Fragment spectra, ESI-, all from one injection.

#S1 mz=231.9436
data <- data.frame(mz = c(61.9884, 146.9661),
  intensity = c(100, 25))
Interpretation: Likely inorganic or metal-containing ion. Elutes at 58 s. Collision energy 77.

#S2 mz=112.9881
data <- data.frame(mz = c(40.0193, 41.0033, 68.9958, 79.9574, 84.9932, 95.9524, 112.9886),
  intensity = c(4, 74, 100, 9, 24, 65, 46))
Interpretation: Neutral losses: CO to 84.9932. By mass alone: 41.0033 C2HO-. No formula scored well. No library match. Elutes at 55 s. Collision energy 77.

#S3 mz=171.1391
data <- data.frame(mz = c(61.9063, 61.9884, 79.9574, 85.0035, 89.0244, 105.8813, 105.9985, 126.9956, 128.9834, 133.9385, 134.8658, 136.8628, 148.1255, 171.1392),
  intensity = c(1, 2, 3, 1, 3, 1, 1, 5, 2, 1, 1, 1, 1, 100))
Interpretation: Composition C10H19O2-; not identified further. Elutes at 58 s. Collision energy 77.

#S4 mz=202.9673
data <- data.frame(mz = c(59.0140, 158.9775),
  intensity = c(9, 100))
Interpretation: Ion C8H5Cl2O2-, likely [M-H]- of C8H6Cl2O2; structure open. The spectrum may be mixed. Elutes at 59 s. Collision energy 77.
Peak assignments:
- m/z 158.9775 C7H5Cl2-
- m/z 59.0140 C2H3O2-
Structure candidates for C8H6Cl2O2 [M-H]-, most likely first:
- 2-(3,4-dichlorophenyl)acetic acid, O=C(O)Cc1ccc(Cl)c(Cl)c1: 0.26
- 2-chloro-6-(chloromethyl)benzoic acid, O=C(O)c1c(Cl)cccc1CCl: 0.07
- 2-(2,6-dichlorophenyl)acetic acid, O=C(O)Cc1c(Cl)cccc1Cl: 0.07
- 2-(2,4-dichlorophenyl)acetic acid, O=C(O)Cc1ccc(Cl)cc1Cl: 0.03
- not listed: 0.57

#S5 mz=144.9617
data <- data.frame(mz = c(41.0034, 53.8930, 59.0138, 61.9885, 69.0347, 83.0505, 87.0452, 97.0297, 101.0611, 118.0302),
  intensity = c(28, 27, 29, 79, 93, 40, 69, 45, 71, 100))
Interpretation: Composition C6H3Cl2-; not identified further. May be an in-source fragment. Some main peaks are unassigned, so the spectrum may be mixed. Elutes at 56 s. Collision energy 77.

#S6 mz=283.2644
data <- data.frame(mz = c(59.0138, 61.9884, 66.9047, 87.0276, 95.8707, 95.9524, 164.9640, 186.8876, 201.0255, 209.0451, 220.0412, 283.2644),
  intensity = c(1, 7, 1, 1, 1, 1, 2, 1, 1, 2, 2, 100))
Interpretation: Composition C18H35O2-; not identified further. Elutes at 55 s. Collision energy 77.

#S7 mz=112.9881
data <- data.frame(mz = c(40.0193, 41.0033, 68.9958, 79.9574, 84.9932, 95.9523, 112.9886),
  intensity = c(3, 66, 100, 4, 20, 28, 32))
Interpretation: Neutral losses: CO to 84.9932. By mass alone: 41.0033 C2HO-. No formula scored well. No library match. Elutes at 60 s. Collision energy 77.

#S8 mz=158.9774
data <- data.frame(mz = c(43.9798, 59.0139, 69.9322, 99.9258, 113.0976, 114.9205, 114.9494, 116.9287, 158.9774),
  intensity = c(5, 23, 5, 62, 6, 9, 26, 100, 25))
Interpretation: Composition C7H5Cl2-; not identified further. May be an in-source fragment. Some main peaks are unassigned, so the spectrum may be mixed. Elutes at 58 s. Collision energy 77.

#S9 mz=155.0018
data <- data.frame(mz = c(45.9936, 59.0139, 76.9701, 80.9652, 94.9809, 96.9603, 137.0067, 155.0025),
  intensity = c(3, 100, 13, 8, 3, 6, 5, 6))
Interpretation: Tentative composition C3H7O5S-. This spectrum alone may not be enough to confirm it. Elutes at 56 s. Collision energy 77.
Peak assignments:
- m/z 155.0025 C3H7O5S- precursor
- m/z 96.9603 HO4S-
- m/z 80.9652 HO3S-
- m/z 76.9701 CHO2S-
- m/z 59.0139 C2H3O2-
Structure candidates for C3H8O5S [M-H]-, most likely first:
- LLQ, O=S(=O)(O)CC(O)CO: 0.45
- 2,2-dihydroxypropane-1-sulfonic acid, CC(O)(O)CS(=O)(=O)O: 0.03
- not listed: 0.52

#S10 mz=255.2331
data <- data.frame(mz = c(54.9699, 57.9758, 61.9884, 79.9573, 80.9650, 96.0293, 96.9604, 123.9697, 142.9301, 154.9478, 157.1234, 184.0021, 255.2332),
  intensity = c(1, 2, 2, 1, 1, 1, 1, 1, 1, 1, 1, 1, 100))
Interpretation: Composition C16H31O2-; not identified further. Elutes at 58 s. Collision energy 77.

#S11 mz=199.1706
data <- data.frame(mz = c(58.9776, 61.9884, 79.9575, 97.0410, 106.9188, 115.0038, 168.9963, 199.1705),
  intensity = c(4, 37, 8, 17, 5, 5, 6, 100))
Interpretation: Tentative composition C12H23O2-. Elutes at 57 s. Collision energy 77.

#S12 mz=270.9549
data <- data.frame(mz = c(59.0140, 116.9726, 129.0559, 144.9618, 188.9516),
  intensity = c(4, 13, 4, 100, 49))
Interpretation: Likely inorganic or metal-containing ion. Elutes at 60 s. Collision energy 77.

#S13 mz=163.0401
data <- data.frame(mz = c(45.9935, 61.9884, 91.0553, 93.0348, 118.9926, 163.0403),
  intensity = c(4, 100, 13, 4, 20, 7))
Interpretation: Composition C9H7O3-; not identified further. Some main peaks are unassigned, so the spectrum may be mixed. Elutes at 56 s. Collision energy 77.

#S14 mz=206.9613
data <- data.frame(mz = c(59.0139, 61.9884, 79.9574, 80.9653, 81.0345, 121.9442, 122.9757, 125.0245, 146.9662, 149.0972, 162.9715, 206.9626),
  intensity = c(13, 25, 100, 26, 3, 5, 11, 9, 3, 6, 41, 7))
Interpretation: Likely inorganic or metal-containing ion. Elutes at 58 s. Collision energy 77.

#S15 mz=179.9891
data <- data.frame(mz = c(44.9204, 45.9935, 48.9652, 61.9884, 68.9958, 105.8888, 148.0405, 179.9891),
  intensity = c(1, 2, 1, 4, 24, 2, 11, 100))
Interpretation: Tentative composition C3F6NO-. A better scan would help confirm this. Elutes at 60 s. Collision energy 77.
Peak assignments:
- m/z 179.9891 C3F6NO- precursor
- m/z 68.9958 CF3-

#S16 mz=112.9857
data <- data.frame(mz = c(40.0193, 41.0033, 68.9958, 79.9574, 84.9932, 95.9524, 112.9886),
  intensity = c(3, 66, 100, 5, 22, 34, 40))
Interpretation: Neutral losses: CO2 to 68.9958. By mass alone: 41.0033 C2HO-. No formula scored well. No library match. Elutes at 58 s. Collision energy 77.

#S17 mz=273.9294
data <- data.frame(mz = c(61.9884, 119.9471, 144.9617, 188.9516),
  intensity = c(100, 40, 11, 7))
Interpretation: Likely inorganic or metal-containing ion. Elutes at 59 s. Collision energy 77.

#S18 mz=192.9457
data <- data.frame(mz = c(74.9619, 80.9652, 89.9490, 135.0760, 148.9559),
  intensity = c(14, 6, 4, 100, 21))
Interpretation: Likely inorganic or metal-containing ion. Elutes at 56 s. Collision energy 77.

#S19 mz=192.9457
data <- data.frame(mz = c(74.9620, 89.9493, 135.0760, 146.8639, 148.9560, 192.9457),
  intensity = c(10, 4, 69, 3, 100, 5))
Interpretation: Likely inorganic or metal-containing ion. Elutes at 61 s. Collision energy 77.

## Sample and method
Species: Mus musculus
Instrument: Thermo orbitrap exploris 240
Study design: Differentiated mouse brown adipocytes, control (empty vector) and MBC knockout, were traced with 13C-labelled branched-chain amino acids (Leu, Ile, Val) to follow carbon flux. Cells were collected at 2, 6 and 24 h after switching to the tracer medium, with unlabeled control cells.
Sample: treatment: 13C-labelled BCAA (Leu, Ile, Val) tracer; time: 24 h; genotype: MBC knockout; material: differentiated brown adipocytes; Cell
Study: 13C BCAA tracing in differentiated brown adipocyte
